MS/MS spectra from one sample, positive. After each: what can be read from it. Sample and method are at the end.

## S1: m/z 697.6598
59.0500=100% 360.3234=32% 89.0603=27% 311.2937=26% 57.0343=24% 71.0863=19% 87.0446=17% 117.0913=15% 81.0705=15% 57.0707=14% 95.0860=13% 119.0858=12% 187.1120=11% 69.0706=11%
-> Small ions: 119.0858 C9H11+, 117.0913 C6H13O2+, 95.0860 C7H11+, 89.0603 C4H9O2+, 87.0446 C4H7O2+, 81.0705 C6H9+, 71.0863 C5H11+, 69.0706 C5H9+, 59.0500 C3H7O+, 57.0707 C4H9+, 57.0343 C3H5O+. Possible markers: 89.0603 (polyethylene glycol unit). RT 32.6 min.

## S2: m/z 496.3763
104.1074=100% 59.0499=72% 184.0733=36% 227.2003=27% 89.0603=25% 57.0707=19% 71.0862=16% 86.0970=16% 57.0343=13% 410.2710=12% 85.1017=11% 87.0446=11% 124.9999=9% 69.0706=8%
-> Small ions: 104.1074 C5H14NO+, 89.0603 C4H9O2+, 87.0446 C4H7O2+, 86.0970 C5H12N+, 85.1017 C6H13+, 71.0862 C5H11+, 69.0706 C5H9+, 59.0499 C3H7O+, 57.0707 C4H9+, 57.0343 C3H5O+. Possible markers: 104.1074 (choline), 89.0603 (polyethylene glycol unit). RT 32.6 min.

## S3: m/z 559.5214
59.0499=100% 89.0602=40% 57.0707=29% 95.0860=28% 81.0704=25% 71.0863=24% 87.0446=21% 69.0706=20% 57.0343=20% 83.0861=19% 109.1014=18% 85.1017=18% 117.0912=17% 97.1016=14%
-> Small ions: 117.0912 C6H13O2+, 109.1014 C8H13+, 97.1016 C7H13+, 95.0860 C7H11+, 89.0602 C4H9O2+, 87.0446 C4H7O2+, 85.1017 C6H13+, 83.0861 C6H11+, 81.0704 C6H9+, 71.0863 C5H11+, 69.0706 C5H9+, 59.0499 C3H7O+, 57.0707 C4H9+, 57.0343 C3H5O+. Possible markers: 89.0602 (polyethylene glycol unit). RT 32.6 min.

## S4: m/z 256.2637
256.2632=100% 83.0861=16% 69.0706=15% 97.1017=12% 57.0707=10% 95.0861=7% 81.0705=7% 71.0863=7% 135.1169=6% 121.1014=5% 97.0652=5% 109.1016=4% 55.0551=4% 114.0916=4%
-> Small ions: 114.0916 C6H12NO+, 97.1017 C7H13+, 83.0861 C6H11+, 71.0863 C5H11+, 69.0706 C5H9+, 57.0707 C4H9+, 55.0551 C4H7+. RT 32.6 min.

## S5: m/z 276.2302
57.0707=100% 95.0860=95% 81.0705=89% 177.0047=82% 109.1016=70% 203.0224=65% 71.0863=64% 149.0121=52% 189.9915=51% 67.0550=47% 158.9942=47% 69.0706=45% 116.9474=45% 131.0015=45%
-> Small ions: 109.1016 C8H13+, 95.0860 C7H11+, 81.0705 C6H9+, 71.0863 C5H11+, 69.0706 C5H9+, 67.0550 C5H7+, 57.0707 C4H9+. RT 32.6 min.

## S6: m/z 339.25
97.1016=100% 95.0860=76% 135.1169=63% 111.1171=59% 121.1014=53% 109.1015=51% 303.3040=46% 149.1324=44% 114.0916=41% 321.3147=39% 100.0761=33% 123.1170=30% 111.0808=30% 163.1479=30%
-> Small ions: 135.1169 C10H15+, 123.1170 C9H15+, 121.1014 C9H13+, 114.0916 C6H12NO+, 111.1171 C8H15+, 111.0808 C7H11O+, 109.1015 C8H13+, 100.0761 C5H10NO+, 97.1016 C7H13+, 95.0860 C7H11+. RT 32.6 min.

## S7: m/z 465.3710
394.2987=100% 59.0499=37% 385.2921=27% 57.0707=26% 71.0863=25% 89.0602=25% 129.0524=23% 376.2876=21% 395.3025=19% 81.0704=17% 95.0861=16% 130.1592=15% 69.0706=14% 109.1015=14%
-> Small ions: 130.1592 C8H20N+, 109.1015 C8H13+, 95.0861 C7H11+, 89.0602 C4H9O2+, 81.0704 C6H9+, 71.0863 C5H11+, 69.0706 C5H9+, 59.0499 C3H7O+, 57.0707 C4H9+. Possible markers: 89.0602 (polyethylene glycol unit). RT 32.6 min.

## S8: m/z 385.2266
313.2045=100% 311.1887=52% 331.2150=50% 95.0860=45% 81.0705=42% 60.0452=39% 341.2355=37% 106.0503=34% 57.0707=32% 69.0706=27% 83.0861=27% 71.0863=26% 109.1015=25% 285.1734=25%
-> Small ions: 109.1015 C8H13+, 106.0503 C3H8NO3+, 95.0860 C7H11+, 83.0861 C6H11+, 81.0705 C6H9+, 71.0863 C5H11+, 69.0706 C5H9+, 60.0452 C2H6NO+, 57.0707 C4H9+. RT 32.6 min.

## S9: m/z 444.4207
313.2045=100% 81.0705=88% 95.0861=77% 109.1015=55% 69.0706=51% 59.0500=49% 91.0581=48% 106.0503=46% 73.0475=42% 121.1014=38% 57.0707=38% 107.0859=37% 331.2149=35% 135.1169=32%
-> Small ions: 135.1169 C10H15+, 121.1014 C9H13+, 109.1015 C8H13+, 107.0859 C8H11+, 106.0503 C3H8NO3+, 95.0861 C7H11+, 81.0705 C6H9+, 69.0706 C5H9+, 59.0500 C3H7O+. RT 32.7 min.

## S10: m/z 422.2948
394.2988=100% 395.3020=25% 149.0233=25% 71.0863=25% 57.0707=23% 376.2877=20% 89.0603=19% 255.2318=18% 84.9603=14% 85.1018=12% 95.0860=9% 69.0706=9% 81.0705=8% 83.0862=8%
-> Small ions: 95.0860 C7H11+, 89.0603 C4H9O2+, 85.1018 C6H13+, 83.0862 C6H11+, 81.0705 C6H9+, 71.0863 C5H11+, 69.0706 C5H9+, 57.0707 C4H9+. Possible markers: 89.0603 (polyethylene glycol unit). RT 32.7 min.

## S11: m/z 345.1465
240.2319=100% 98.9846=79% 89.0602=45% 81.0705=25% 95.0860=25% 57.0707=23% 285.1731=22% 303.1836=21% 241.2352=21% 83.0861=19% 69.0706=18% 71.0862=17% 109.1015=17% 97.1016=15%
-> Small ions: 109.1015 C8H13+, 97.1016 C7H13+, 95.0860 C7H11+, 89.0602 C4H9O2+, 83.0861 C6H11+, 81.0705 C6H9+, 71.0862 C5H11+, 69.0706 C5H9+, 57.0707 C4H9+. Possible markers: 89.0602 (polyethylene glycol unit). RT 32.7 min.

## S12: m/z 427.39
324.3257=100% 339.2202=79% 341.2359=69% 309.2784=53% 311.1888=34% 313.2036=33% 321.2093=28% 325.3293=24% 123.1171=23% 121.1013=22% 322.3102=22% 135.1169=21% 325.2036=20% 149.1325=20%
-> Small ions: 149.1325 C11H17+, 135.1169 C10H15+, 123.1171 C9H15+, 121.1013 C9H13+. RT 32.7 min.

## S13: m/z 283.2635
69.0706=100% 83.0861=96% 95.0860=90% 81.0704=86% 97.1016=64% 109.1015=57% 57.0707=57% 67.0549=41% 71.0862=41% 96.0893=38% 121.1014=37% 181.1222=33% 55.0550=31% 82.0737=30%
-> Small ions: 109.1015 C8H13+, 97.1016 C7H13+, 95.0860 C7H11+, 83.0861 C6H11+, 81.0704 C6H9+, 71.0862 C5H11+, 69.0706 C5H9+, 67.0549 C5H7+, 57.0707 C4H9+, 55.0550 C4H7+. RT 32.7 min.

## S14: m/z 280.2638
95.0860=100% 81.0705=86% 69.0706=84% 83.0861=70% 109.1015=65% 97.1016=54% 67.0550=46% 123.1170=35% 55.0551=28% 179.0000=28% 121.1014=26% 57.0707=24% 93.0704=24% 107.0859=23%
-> Small ions: 123.1170 C9H15+, 121.1014 C9H13+, 109.1015 C8H13+, 107.0859 C8H11+, 97.1016 C7H13+, 95.0860 C7H11+, 93.0704 C7H9+, 83.0861 C6H11+, 81.0705 C6H9+, 69.0706 C5H9+, 67.0550 C5H7+, 57.0707 C4H9+. RT 32.7 min.

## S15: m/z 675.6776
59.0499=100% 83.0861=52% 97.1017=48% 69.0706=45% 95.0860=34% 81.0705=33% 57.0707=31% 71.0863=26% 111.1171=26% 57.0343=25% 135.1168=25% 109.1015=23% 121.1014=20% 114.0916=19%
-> Small ions: 135.1168 C10H15+, 121.1014 C9H13+, 114.0916 C6H12NO+, 111.1171 C8H15+, 109.1015 C8H13+, 97.1017 C7H13+, 95.0860 C7H11+, 83.0861 C6H11+, 81.0705 C6H9+, 71.0863 C5H11+, 69.0706 C5H9+, 59.0499 C3H7O+, 57.0707 C4H9+, 57.0343 C3H5O+. RT 32.7 min.

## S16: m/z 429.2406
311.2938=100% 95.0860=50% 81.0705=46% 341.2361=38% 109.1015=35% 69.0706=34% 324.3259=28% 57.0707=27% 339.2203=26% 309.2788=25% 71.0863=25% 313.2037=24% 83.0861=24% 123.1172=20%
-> Small ions: 123.1172 C9H15+, 109.1015 C8H13+, 95.0860 C7H11+, 83.0861 C6H11+, 81.0705 C6H9+, 71.0863 C5H11+, 69.0706 C5H9+, 57.0707 C4H9+. RT 32.7 min.

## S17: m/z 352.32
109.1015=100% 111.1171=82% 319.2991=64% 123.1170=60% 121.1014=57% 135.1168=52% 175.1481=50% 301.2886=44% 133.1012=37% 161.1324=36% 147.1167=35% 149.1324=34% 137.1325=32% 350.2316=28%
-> Small ions: 137.1325 C10H17+, 135.1168 C10H15+, 133.1012 C10H13+, 123.1170 C9H15+, 121.1014 C9H13+, 111.1171 C8H15+, 109.1015 C8H13+. RT 32.7 min.

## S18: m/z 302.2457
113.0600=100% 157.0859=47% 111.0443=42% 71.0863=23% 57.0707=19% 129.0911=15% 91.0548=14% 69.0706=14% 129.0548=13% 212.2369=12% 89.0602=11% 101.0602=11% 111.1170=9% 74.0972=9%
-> Small ions: 129.0548 C6H9O3+, 113.0600 C6H9O2+, 111.1170 C8H15+, 101.0602 C5H9O2+, 91.0548 C7H7+, 89.0602 C4H9O2+, 74.0972 C4H12N+, 71.0863 C5H11+, 69.0706 C5H9+, 57.0707 C4H9+. RT 32.7 min.

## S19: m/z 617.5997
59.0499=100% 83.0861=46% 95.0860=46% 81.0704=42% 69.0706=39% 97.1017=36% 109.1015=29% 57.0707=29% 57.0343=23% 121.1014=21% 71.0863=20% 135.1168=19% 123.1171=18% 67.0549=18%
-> Small ions: 135.1168 C10H15+, 123.1171 C9H15+, 121.1014 C9H13+, 109.1015 C8H13+, 97.1017 C7H13+, 95.0860 C7H11+, 83.0861 C6H11+, 81.0704 C6H9+, 71.0863 C5H11+, 69.0706 C5H9+, 67.0549 C5H7+, 59.0499 C3H7O+, 57.0707 C4H9+, 57.0343 C3H5O+. RT 32.7 min.

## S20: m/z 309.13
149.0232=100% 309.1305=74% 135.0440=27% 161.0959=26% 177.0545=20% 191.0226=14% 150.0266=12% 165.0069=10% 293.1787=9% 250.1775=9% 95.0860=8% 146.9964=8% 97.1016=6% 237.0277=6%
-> Small ions: 97.1016 C7H13+, 95.0860 C7H11+. RT 32.8 min.

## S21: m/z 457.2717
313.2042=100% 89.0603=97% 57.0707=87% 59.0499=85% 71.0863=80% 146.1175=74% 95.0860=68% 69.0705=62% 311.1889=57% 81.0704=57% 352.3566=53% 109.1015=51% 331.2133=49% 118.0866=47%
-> Small ions: 118.0866 C5H12NO2+, 109.1015 C8H13+, 95.0860 C7H11+, 89.0603 C4H9O2+, 81.0704 C6H9+, 71.0863 C5H11+, 69.0705 C5H9+, 59.0499 C3H7O+, 57.0707 C4H9+. Possible markers: 89.0603 (polyethylene glycol unit). RT 32.8 min.

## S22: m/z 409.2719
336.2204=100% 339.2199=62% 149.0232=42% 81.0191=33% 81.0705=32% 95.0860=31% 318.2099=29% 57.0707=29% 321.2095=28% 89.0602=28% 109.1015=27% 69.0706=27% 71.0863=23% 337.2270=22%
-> Small ions: 109.1015 C8H13+, 95.0860 C7H11+, 89.0602 C4H9O2+, 81.0705 C6H9+, 71.0863 C5H11+, 69.0706 C5H9+, 57.0707 C4H9+. Possible markers: 89.0602 (polyethylene glycol unit). RT 32.8 min.

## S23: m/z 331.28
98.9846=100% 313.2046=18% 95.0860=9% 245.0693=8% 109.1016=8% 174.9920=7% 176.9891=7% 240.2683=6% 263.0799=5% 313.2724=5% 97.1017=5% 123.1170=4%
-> Small ions: 109.1016 C8H13+, 95.0860 C7H11+. RT 32.8 min.

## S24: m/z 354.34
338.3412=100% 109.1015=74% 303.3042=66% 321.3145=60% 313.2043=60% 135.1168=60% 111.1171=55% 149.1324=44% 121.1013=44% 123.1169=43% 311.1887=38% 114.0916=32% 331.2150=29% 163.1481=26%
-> Small ions: 135.1168 C10H15+, 123.1169 C9H15+, 121.1013 C9H13+, 114.0916 C6H12NO+, 111.1171 C8H15+, 109.1015 C8H13+. RT 32.8 min.

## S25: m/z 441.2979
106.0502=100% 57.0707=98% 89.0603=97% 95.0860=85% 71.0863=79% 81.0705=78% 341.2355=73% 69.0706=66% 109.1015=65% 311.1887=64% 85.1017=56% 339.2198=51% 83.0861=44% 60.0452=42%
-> Small ions: 109.1015 C8H13+, 106.0502 C3H8NO3+, 95.0860 C7H11+, 89.0603 C4H9O2+, 85.1017 C6H13+, 83.0861 C6H11+, 81.0705 C6H9+, 71.0863 C5H11+, 69.0706 C5H9+, 60.0452 C2H6NO+, 57.0707 C4H9+. Possible markers: 89.0603 (polyethylene glycol unit). RT 32.8 min.

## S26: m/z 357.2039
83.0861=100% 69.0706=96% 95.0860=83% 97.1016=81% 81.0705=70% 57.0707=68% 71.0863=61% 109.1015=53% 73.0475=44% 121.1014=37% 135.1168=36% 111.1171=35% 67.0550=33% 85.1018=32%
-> Small ions: 135.1168 C10H15+, 121.1014 C9H13+, 111.1171 C8H15+, 109.1015 C8H13+, 97.1016 C7H13+, 95.0860 C7H11+, 85.1018 C6H13+, 83.0861 C6H11+, 81.0705 C6H9+, 71.0863 C5H11+, 69.0706 C5H9+, 67.0550 C5H7+, 57.0707 C4H9+. RT 32.8 min.

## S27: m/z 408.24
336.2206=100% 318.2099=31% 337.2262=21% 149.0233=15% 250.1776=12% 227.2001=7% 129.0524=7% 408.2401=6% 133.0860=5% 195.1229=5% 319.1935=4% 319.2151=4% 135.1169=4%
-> No confident match or formula. RT 32.9 min.

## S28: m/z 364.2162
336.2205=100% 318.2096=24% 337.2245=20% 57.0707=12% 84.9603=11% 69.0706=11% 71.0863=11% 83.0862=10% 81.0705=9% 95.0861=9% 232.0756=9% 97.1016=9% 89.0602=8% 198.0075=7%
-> Small ions: 97.1016 C7H13+, 95.0861 C7H11+, 89.0602 C4H9O2+, 83.0862 C6H11+, 81.0705 C6H9+, 71.0863 C5H11+, 69.0706 C5H9+, 57.0707 C4H9+. RT 32.9 min.

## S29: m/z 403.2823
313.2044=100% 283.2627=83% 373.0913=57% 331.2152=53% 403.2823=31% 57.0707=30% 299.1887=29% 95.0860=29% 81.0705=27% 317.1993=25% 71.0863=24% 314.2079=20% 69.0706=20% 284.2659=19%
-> Small ions: 95.0860 C7H11+, 81.0705 C6H9+, 71.0863 C5H11+, 69.0706 C5H9+, 57.0707 C4H9+. RT 32.9 min.

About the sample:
Species: Theonella swinhoei
MS platform: Q Exactive
Preparation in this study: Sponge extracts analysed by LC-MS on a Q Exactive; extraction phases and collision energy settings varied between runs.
Title: Theonella swinhoei (white chemotype)
